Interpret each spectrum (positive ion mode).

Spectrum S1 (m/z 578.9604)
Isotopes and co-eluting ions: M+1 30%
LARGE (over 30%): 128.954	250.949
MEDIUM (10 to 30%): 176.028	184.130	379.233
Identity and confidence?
Likely inorganic or metal-containing ion. A better scan would help confirm this. (p = 0.78). Retention time: 26 s.

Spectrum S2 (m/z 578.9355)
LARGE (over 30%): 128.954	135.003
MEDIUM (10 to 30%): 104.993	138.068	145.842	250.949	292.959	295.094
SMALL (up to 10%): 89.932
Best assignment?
Likely inorganic or metal-containing ion. (p = 0.65) The spectrum may be mixed. Retention time: 21 s.

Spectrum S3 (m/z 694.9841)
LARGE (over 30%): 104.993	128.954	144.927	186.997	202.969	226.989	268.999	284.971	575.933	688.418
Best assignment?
Likely inorganic or metal-containing ion. A better scan would help confirm this. (p = 0.78) The spectrum may be mixed. Retention time: 24 s.

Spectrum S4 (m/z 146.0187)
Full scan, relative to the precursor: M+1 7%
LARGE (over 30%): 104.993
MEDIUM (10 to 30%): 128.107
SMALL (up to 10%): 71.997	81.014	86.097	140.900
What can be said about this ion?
Likely salt cluster ion: C4H6NO2Na2+. (p = 0.97). Retention time: 29 s.

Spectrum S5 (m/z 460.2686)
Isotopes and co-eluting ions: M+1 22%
LARGE (over 30%): 119.086 [C9H11+]
MEDIUM (10 to 30%): 68.774	79.364	135.081 [C9H11O+]	155.528	216.313	260.685	271.021
SMALL (up to 10%): 54.150	66.784
Which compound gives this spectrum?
Tentative composition C26H38NO6+. A better scan would help confirm this. (p = 0.80). Retention time: 30 s.

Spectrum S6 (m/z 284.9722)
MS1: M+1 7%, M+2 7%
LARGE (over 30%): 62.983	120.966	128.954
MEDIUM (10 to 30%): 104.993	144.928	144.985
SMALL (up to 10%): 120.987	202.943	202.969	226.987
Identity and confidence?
Likely inorganic or metal-containing ion. (p = 0.80). Retention time: 22 s.

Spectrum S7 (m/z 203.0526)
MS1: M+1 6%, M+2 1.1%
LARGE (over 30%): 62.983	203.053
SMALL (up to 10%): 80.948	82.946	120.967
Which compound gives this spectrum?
Likely inorganic or metal-containing ion. (p = 0.80). Retention time: 19 s.

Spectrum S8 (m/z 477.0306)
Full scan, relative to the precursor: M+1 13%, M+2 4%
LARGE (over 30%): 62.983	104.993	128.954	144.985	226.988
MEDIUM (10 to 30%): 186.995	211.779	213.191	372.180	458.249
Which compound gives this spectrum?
Likely inorganic or metal-containing ion. (p = 0.80). Retention time: 26 s.

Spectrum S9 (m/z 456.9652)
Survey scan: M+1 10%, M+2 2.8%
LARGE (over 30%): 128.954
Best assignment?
Likely inorganic or metal-containing ion. (p = 0.65). Retention time: 27 s.

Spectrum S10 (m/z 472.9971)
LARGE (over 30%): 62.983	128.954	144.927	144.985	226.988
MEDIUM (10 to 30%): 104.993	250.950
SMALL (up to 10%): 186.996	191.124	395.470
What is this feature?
Likely inorganic or metal-containing ion. (p = 0.80) The spectrum may be mixed. Retention time: 23 s.

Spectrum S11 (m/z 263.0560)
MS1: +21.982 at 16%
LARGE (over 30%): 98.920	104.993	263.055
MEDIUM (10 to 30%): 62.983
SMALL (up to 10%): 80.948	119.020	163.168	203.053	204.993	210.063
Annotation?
Likely inorganic or metal-containing ion. (p = 0.80). Retention time: 24 s.

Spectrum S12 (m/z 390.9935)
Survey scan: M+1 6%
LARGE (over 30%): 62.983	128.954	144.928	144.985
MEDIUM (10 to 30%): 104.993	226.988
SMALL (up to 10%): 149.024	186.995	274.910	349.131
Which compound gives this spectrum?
Likely inorganic or metal-containing ion. (p = 0.80). Retention time: 24 s.

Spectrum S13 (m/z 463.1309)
LARGE (over 30%): 135.003 [C3H4FN2OS+]
MEDIUM (10 to 30%): 62.983	91.058 [C4H11S+]	104.993 [C2H2FN2S+]	128.954	299.060
SMALL (up to 10%): 96.922	98.920	144.927	286.044
Best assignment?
Tentative composition C23H22F3N2O3S+. A better scan would help confirm this. (p = 0.88) The spectrum may be mixed. Retention time: 20 s.

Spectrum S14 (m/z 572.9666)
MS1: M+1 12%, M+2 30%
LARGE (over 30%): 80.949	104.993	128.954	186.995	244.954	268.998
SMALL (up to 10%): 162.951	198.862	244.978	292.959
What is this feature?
Likely salt cluster ion: C12H18O12ClNa8+. (p = 0.81). Retention time: 19 s.

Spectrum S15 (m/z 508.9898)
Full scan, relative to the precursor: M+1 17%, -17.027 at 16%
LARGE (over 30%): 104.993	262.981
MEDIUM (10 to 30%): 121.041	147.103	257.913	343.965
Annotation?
Likely inorganic or metal-containing ion. A better scan would help confirm this. (p = 0.78). Retention time: 31 s.

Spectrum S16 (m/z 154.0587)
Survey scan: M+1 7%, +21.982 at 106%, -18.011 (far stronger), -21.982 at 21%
LARGE (over 30%): 136.048 [C4H7N3NaO+]
SMALL (up to 10%): 72.081	87.861	105.921	154.059 [precursor]
What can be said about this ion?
Ion C4H9N3NaO2+, likely [M+Na]+ of C4H9N3O2; structure open. (p = 0.73). Retention time: 20 s.
Candidates for C4H9N3O2 [M+Na]+, with the chance of each: Creatine, CN(CC(=O)O)C(=N)N (0.37); other (0.63)

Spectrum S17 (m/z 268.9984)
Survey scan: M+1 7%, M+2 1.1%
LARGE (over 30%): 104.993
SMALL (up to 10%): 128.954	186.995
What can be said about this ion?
Likely salt cluster ion: C6H9O6Na4+. (p = 0.97). Retention time: 19 s.

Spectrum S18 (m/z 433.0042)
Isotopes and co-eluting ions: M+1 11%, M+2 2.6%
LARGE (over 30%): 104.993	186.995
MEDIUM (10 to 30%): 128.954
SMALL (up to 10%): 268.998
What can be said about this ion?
Likely salt cluster ion: C10H15O10Na6+. (p = 0.87). Retention time: 23 s.

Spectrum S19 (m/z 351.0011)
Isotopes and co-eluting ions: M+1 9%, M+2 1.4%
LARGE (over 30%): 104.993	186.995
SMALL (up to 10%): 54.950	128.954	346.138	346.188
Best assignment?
Likely salt cluster ion: C8H12O8Na5+. (p = 0.97). Retention time: 33 s.

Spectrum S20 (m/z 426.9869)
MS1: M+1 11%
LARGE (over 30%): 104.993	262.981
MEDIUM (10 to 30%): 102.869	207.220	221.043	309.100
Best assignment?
Likely inorganic or metal-containing ion. A better scan would help confirm this. (p = 0.78). Retention time: 32 s.

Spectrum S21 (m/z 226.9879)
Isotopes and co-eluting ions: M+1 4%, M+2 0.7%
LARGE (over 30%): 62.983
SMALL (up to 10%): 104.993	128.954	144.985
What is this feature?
Likely salt cluster ion: C4H7O5Na4+. (p = 0.97). Retention time: 21 s.

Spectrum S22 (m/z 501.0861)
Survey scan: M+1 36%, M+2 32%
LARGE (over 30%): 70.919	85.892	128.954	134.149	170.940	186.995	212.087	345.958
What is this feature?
Ion formula C23H21F3KN2O3S+; adduct and structure open. Another ion of the same compound would help confirm this. Retention time: 27 s.

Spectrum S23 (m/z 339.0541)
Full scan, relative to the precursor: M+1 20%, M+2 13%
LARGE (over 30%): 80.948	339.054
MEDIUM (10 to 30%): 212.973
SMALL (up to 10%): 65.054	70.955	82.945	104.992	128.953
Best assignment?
Likely inorganic or metal-containing ion. (p = 0.80). Retention time: 22 s.

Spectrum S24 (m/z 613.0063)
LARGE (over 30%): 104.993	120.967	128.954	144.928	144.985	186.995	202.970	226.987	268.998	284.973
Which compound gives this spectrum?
Likely inorganic or metal-containing ion. (p = 0.80) The spectrum may be mixed. Retention time: 21 s.

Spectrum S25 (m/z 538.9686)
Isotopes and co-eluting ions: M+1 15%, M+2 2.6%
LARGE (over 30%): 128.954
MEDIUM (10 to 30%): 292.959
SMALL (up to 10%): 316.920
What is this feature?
Likely inorganic or metal-containing ion. (p = 0.80). Retention time: 23 s.

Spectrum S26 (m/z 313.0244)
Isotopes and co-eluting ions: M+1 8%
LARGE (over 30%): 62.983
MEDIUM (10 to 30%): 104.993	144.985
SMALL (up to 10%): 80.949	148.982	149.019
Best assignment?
Likely inorganic or metal-containing ion. (p = 0.80). Retention time: 22 s.

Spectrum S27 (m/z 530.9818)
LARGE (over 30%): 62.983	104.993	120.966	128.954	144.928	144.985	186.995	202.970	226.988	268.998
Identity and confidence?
Likely inorganic or metal-containing ion. A better scan would help confirm this. (p = 0.78) The spectrum may be mixed. Retention time: 21 s.

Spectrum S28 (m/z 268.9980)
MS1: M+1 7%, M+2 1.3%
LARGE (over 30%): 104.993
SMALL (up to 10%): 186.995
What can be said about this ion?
Likely salt cluster ion: C6H9O6Na4+. (p = 0.97). Retention time: 28 s.

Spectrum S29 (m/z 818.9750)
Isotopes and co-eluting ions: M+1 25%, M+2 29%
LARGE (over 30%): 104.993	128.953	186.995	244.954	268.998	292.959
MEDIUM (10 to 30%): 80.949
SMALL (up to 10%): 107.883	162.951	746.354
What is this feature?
Likely salt cluster ion: C18H27O18ClNa11+. (p = 0.75). Retention time: 21 s.

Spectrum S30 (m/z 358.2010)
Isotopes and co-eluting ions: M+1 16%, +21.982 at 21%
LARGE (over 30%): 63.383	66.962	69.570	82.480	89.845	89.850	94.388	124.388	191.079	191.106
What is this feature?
Tentative composition C21H28NO4+. Much of the strong signal is not assigned to this ion. Retention time: 27 s.

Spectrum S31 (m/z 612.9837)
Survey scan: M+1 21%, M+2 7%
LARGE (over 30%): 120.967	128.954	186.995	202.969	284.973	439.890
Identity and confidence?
Likely inorganic or metal-containing ion. (p = 0.80). Retention time: 28 s.

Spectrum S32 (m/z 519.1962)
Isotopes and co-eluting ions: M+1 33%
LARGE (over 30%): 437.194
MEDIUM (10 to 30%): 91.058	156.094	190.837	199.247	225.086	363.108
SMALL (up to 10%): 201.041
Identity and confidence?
Likely siloxane background ion. A better scan would help confirm this. (p = 0.93). Retention time: 29 s.

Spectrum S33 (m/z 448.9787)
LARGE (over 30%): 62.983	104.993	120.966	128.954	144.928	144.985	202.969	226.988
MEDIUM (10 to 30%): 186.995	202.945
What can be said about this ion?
Likely inorganic or metal-containing ion. (p = 0.80) The spectrum may be mixed. Retention time: 21 s.

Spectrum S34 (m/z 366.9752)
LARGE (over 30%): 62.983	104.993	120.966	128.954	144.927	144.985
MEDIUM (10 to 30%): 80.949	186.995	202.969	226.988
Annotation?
Likely inorganic or metal-containing ion. (p = 0.80) The spectrum may be mixed. Retention time: 22 s.

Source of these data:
Organism or sample type: Homo sapiens
Mass spectrometer: Thermo Scientific Q Exactive Orbitrap
Treatment: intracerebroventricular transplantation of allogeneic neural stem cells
Time: run-in start (before transplantation)
Clinical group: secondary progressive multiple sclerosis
Method: lipidomics positive mode
Material: cerebrospinal fluid
Sample: time group: START
Project: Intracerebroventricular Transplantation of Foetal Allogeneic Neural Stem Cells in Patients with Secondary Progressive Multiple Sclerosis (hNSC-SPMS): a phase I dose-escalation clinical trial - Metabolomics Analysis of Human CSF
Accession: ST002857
